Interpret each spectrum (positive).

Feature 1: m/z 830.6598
mz 184.073 abund 14 C5H15NO4P+; mz 369.351 abund 4 C27H45+; mz 531.405 abund 6; mz 603.532 abund 2 C39H71O4+; mz 647.495 abund 2; mz 689.639 abund 2; mz 771.483 abund 2; mz 813.656 abund 8; mz 823.663 abund 2; mz 830.663 abund 100 C47H93NO8P+ precursor.
Assignment: Ion formula probably C47H93NO8P+. It comes off at 514 s.

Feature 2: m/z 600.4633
mz 89.059 abund 4 C4H9O2+; mz 133.087 abund 6 C6H13O3+; mz 177.109 abund 5; mz 221.139 abund 4 C10H21O5+; mz 252.270 abund 6 C17H34N+; mz 264.269 abund 41 C18H34N+; mz 415.255 abund 29 C18H39O10+ (C12H27N lost); mz 490.504 abund 5; mz 583.442 abund 9 C30H63O10+ (NH3 lost); mz 600.468 abund 100 C30H66NO10+ precursor.
Assignment: Ion formula probably C30H66NO10+. It comes off at 520 s.

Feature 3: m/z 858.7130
mz 547.470 abund 24 C35H63O4+; mz 559.434 abund 25 C35H59O5+; mz 561.449 abund 31 C35H61O5+; mz 573.486 abund 32 C37H65O4+; mz 575.503 abund 34 C37H67O4+; mz 587.464 abund 56 C37H63O5+; mz 599.500 abund 30 C39H67O4+; mz 601.517 abund 56 C39H69O4+; mz 823.677 abund 100 C53H91O6+ (H2O + NH3 lost); mz 841.690 abund 85 C53H93O7+ (NH3 lost).
Assignment: Ion formula probably C53H96NO7+. It comes off at 524 s.

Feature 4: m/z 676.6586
mz 264.269 abund 27 C18H34N+; mz 282.278 abund 4 C18H36NO+; mz 292.301 abund 9 C20H38N+; mz 616.176 abund 16; mz 640.638 abund 8 C44H82NO+ (2 H2O lost); mz 658.648 abund 100 C44H84NO2+ (H2O lost); mz 676.653 abund 32 C44H86NO3+ precursor.
Assignment: Tentatively the lipid Cer 44:2;O2 (C44H85NO3, [M+H]+). It comes off at 533 s.

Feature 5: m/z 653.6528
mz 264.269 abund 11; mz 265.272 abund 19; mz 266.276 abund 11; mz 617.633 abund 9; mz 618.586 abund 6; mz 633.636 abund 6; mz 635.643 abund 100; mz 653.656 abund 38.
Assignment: Mass differences fit H2O to 635.643. Candidate ion formulas, none certain: C41H85N2O3+ 0.92. The first would be C41H84N2O3 as [M+H]+. Assuming C41H85N2O3+: fragments: 635.643 C41H83N2O2+, 617.633 C41H81N2O+, 264.269 C18H34N+. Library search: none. It comes off at 535 s.

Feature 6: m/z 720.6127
mz 337.275 abund 30 C21H37O3+; mz 339.290 abund 12 C21H39O3+; mz 421.331 abund 16 C26H45O4+; mz 421.367 abund 13 C27H49O3+; mz 423.382 abund 44 C27H51O3+; mz 579.534 abund 4 C37H71O4+ (C7H11NO2 lost); mz 603.534 abund 20 C39H71O4+ (C5H11NO2 lost); mz 685.611 abund 100; mz 703.622 abund 26.
Assignment: Ion formula probably C44H82NO6+. Class: Glycerolipids. This scan alone may not settle the call. It comes off at 538 s.

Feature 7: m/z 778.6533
mz 221.046 abund 5 C11H9O5+; mz 473.328 abund 11; mz 547.469 abund 3 C35H63O4+; mz 549.490 abund 4 C35H65O4+; mz 575.506 abund 5 C37H67O4+; mz 603.534 abund 52 C39H71O4+ (C8H17NO3 lost); mz 725.609 abund 4 C47H81O5+ (2 H2O + NH3 lost); mz 743.617 abund 35 C47H83O6+ (H2O + NH3 lost); mz 761.627 abund 3 C47H85O7+ (NH3 lost); mz 778.657 abund 100 C47H88NO7+ precursor.
Assignment: Ion formula probably C47H88NO7+. This spectrum alone may not be enough to confirm it. It comes off at 541 s.

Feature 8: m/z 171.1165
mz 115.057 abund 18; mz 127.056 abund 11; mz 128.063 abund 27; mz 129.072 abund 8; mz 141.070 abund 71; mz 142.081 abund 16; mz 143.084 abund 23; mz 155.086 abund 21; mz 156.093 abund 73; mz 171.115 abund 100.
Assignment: Candidate ion formulas, none certain: C13H15+ 0.96. Assuming C13H15+: main product ions: 155.086 C12H11+, 141.070 C11H9+. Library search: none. It comes off at 543 s.

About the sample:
Study design: Mice fed a 5% ethanol diet for 10 days were injected with adenovirus expressing shRNA against Bmal1 or a control shRNA (Lacz) to test how Bmal1 knockdown affects liver metabolism. Liver tissue from each group was pooled. Pooled plasma, lipid standards and pooled experiment samples served as QC and standards.
Run type: pooled QC
Method: positive mode
Title: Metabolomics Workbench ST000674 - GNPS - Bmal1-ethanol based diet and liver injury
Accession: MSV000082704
